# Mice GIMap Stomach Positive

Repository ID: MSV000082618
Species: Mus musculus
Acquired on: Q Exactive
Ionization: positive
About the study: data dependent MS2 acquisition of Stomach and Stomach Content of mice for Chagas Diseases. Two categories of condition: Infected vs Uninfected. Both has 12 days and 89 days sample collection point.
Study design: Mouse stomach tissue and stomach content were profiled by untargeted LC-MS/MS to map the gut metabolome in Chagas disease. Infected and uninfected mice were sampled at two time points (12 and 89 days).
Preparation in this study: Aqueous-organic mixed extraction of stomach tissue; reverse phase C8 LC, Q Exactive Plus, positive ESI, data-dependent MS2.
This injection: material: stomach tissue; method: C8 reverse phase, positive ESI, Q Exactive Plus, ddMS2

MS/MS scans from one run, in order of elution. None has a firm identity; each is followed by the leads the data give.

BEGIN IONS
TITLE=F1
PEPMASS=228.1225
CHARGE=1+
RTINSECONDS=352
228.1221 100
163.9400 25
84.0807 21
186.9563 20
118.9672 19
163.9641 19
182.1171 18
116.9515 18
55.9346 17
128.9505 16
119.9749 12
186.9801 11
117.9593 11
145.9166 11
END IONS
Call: Ion formula probably C11H18NO4+. Another ion of the same compound would help confirm this.

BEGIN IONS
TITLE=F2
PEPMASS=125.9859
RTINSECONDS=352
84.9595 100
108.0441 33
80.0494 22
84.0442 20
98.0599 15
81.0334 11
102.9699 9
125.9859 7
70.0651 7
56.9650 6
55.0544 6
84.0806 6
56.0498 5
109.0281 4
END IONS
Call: Probably not a sample metabolite as such: calcium adduct ion, CaC3H4NO2+.

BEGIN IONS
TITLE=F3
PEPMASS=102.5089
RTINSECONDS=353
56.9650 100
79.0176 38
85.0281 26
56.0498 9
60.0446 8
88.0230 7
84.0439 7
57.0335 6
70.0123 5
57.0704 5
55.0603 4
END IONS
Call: Not annotated.

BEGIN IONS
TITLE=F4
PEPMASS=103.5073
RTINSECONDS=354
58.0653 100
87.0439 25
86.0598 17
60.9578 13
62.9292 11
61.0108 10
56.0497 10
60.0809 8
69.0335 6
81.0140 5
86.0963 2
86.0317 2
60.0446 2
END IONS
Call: Not annotated.

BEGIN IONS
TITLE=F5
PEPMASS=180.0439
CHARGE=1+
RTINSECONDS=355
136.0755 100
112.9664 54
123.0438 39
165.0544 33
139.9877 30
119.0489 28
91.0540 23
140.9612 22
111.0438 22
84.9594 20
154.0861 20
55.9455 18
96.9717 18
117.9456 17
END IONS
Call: Probably not a sample metabolite as such: calcium adduct ion, CaC6H10N3O+. A better scan would help confirm this.

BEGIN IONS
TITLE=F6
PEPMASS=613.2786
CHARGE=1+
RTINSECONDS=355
462.2664 100
126.0216 69 C2H8NO3S+
480.2769 49
337.2518 43
498.2896 27 C23H48NO6S2+
319.2422 24 C24H31+
227.1433 21 C16H19O+
209.1322 19
157.1009 17 C12H13+
208.0636 16 C7H14NO4S+
199.1479 13 C15H19+
93.0696 12 C7H9+
84.0807 11 C5H10N+
81.0696 11 C6H9+
END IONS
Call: The ion is C26H49N2O10S2+. Likely class: Steroids and steroid derivatives.

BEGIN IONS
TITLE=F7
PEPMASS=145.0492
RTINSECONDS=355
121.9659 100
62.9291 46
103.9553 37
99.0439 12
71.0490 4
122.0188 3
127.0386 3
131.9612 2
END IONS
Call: The ion is C6H9O4+. Much of the strong signal is not assigned to this ion.

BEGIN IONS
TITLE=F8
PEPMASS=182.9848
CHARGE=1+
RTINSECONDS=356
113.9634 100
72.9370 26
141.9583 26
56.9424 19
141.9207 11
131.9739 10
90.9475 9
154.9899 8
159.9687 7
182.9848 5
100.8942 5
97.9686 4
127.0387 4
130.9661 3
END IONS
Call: Reads as inorganic or metal-containing ion.

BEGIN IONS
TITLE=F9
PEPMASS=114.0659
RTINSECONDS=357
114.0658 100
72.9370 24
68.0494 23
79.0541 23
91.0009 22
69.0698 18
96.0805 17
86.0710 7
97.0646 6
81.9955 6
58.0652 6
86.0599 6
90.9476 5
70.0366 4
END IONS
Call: The ion is C4H8N3O+. A better scan would help confirm this.

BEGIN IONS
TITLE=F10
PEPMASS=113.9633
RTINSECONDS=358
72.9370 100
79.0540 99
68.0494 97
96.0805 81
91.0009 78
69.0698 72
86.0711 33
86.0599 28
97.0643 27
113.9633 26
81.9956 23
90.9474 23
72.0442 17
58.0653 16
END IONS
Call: Probably not a sample metabolite as such: iron adduct ion, FeC2H4NO+.

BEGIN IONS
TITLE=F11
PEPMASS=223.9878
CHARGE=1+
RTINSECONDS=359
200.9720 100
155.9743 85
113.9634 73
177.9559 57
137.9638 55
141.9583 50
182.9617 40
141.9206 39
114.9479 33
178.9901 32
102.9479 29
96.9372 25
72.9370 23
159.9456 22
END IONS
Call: Reads as inorganic or metal-containing ion.

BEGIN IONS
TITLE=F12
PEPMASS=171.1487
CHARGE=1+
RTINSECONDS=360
171.1487 100 C9H19N2O+ precursor
72.0443 95 C3H6NO+
89.0707 86 C3H9N2O+
84.0442 48 C4H6NO+
88.9524 45
130.0495 31
83.0853 25 C6H11+
55.0544 22 C4H7+
130.0075 12
97.0074 11
72.0806 11 C4H10N+
128.0227 10
120.0234 8
98.9751 7
END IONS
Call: [M+H]+ of C9H18N2O; best candidate, uncertain: 3-Cyclohexyl-1,1-dimethylurea, CN(C)C(=O)NC1CCCCC1. A better scan would help confirm this.
Chance of each structure for C9H18N2O [M+H]+: 3-Cyclohexyl-1,1-dimethylurea, CN(C)C(=O)NC1CCCCC1, p=52%; not listed, p=48%

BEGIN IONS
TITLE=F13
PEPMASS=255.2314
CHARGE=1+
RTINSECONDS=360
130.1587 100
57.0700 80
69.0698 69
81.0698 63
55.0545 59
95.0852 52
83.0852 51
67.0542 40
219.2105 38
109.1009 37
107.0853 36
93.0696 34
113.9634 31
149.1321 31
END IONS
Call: Mass differences fit 2 H2O to 219.2105. By mass alone: 109.1009 C8H13+, 95.0852 C7H11+, 83.0852 C6H11+, 81.0698 C6H9+, 69.0698 C5H9+, 67.0542 C5H7+, 57.0700 C4H9+, 55.0545 C4H7+.

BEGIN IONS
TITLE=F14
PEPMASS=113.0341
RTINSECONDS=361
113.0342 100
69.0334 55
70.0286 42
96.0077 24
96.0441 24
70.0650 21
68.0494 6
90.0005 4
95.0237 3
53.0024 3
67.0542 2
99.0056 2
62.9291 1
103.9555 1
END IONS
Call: The ion is C4H5N2O2+.

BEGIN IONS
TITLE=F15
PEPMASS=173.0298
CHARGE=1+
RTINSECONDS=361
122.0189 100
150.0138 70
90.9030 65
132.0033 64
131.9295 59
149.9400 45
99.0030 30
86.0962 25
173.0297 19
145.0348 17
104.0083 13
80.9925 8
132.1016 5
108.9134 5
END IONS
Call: Reads as inorganic or metal-containing ion. A better scan would help confirm this.

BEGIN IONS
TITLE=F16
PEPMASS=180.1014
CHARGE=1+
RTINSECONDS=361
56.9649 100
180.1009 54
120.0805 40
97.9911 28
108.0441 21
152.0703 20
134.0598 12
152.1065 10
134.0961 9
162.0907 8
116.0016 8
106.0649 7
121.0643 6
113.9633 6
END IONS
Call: The ion is C10H14NO2+. Possibly formed in the source.

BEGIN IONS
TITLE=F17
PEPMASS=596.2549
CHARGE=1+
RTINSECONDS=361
462.2665 100
126.0217 62 C2H8NO3S+
337.2521 33 C24H33O+
209.1316 24 C16H17+
480.2729 17
199.1479 16 C15H19+
157.1011 14 C12H13+
95.0853 14 C7H11+
107.0855 14 C8H11+
319.2407 13 C24H31+
227.1427 13 C16H19O+
105.0695 13 C8H9+
411.3837 12
213.1637 12 C16H21+
END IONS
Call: Ion formula probably C26H46NO10S2+. Likely class: Steroids and steroid derivatives.

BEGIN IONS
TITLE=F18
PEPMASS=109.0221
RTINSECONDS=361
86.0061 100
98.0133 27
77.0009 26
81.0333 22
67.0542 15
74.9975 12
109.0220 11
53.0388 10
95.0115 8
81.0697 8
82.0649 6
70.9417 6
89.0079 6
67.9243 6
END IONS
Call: No confident match or formula.

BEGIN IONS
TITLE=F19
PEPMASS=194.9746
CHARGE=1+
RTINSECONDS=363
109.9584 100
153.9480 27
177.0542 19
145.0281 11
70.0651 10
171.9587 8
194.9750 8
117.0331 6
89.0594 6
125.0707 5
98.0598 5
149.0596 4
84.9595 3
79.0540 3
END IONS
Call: Reads as inorganic or metal-containing ion. A better scan would help confirm this.

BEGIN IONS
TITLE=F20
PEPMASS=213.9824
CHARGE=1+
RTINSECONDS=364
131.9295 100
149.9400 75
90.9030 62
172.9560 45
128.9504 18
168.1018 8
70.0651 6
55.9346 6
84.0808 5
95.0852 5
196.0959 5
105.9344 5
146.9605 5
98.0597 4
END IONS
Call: Reads as inorganic or metal-containing ion.

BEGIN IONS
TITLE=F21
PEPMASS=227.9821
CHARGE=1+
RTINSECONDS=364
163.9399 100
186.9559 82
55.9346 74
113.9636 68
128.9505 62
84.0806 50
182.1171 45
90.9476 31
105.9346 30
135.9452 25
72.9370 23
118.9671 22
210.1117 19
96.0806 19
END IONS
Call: Reads as inorganic or metal-containing ion.

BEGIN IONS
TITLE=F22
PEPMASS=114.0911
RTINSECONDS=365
114.0911 100 C6H12NO+ precursor
79.0541 11 C6H7+
72.9370 10
68.0494 9 C4H6N+
96.0805 8 C6H10N+
69.0698 8 C5H9+
91.0009 4
86.0711 3
97.0646 3 C6H9O+
86.0598 3 C4H8NO+
90.9474 3
72.0443 2 C3H6NO+
72.0807 1 C4H10N+
58.0653 1 C3H8N+
END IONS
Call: Likely formula C6H11NO ([M+H]+, ion C6H12NO+).
Chance of each structure: Caprolactam, OC1=NCCCCC1 as [M+H]+, p=34%; Aminocaproic acid, NCCCCCC(=O)O as [M+H-H2O]+, p=4%; not listed, p=62%

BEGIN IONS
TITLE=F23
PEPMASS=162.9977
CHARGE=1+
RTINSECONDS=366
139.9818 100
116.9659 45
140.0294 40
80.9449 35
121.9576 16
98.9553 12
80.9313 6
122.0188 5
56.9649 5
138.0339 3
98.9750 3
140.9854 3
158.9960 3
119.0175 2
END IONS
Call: Reads as inorganic or metal-containing ion. A better scan would help confirm this.

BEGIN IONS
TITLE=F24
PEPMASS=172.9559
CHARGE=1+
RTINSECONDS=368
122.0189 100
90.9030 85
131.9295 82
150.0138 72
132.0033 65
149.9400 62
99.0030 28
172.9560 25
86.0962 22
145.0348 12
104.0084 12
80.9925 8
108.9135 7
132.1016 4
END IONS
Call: Reads as inorganic or metal-containing ion. A better scan would help confirm this.

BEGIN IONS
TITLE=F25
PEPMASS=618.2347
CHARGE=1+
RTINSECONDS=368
148.0036 100 C2H7NNaO3S+
520.2714 55
395.2545 29
502.2589 24 C25H42O8S+•
484.2469 17
86.0963 12 C5H12N+
538.2748 11 C26H43NaO10+•
359.2326 6
70.0651 5 C4H8N+
84.0805 4 C5H10N+
72.0807 4 C4H10N+
247.9337 3
392.0860 3
230.7464 3
END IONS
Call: Tentatively 3-Sulfocholyltaurine, CC(CCC(=O)NCCS(=O)(=O)O)C1CCC2C3C(O)CC4CC(OS(=O)(=O)O)CCC4(C)C3CC(O)C12C or a related isomer (C26H45NO10S2, [M+Na]+). Likely class: Steroids and steroid derivatives.
Chance of each structure for C26H45NO10S2 [M+Na]+: 3-Sulfocholyltaurine, CC(CCC(=O)NCCS(=O)(=O)O)C1CCC2C3C(O)CC4CC(OS(=O)(=O)O)CCC4(C)C3CC(O)C12C, p=14%; CC(CCC(=O)NCCS(=O)(=O)O)C1CCC2C3C(OS(=O)(=O)O)CC4CC(O)CCC4(C)C3CC(O)C12C, p=9%; CC(CCC(=O)NCCS(=O)(=O)O)C1CCC2C3C(OS(=O)(=O)O)C(O)C4CC(O)CCC4(C)C3CCC12C, p=7%; not listed, p=70%

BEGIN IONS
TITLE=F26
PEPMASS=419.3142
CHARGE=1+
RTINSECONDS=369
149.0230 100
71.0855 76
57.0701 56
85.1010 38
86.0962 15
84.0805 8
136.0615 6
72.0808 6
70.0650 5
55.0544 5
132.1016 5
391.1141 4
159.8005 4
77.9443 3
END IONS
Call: By mass alone: 136.0615 C5H6N5+, 86.0962 C5H12N+, 85.1010 C6H13+, 84.0805 C5H10N+, 72.0808 C4H10N+, 71.0855 C5H11+, 57.0701 C4H9+.

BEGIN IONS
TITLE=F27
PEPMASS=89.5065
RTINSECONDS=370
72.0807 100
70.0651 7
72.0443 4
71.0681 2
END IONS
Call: Unassigned.

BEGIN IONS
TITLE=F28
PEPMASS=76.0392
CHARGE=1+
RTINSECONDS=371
76.0392 100 C2H6NO2+ precursor
58.0289 25 C2H4NO+
58.0653 21
56.0497 1
58.9951 1
END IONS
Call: Likely formula C2H5NO2 ([M+H]+, ion C2H6NO2+). Likely class: Carboxylic acids and derivatives.
Chance of each structure for C2H5NO2 [M+H]+: Glycine, NCC(=O)O, p=39%; 2-hydroxyacetamide, NC(=O)CO, p=3%; not listed, p=58%

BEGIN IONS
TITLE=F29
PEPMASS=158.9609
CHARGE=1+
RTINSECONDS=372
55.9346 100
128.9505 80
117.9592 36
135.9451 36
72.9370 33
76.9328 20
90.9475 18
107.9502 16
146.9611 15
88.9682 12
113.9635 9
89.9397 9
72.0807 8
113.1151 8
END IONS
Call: Reads as inorganic or metal-containing ion.
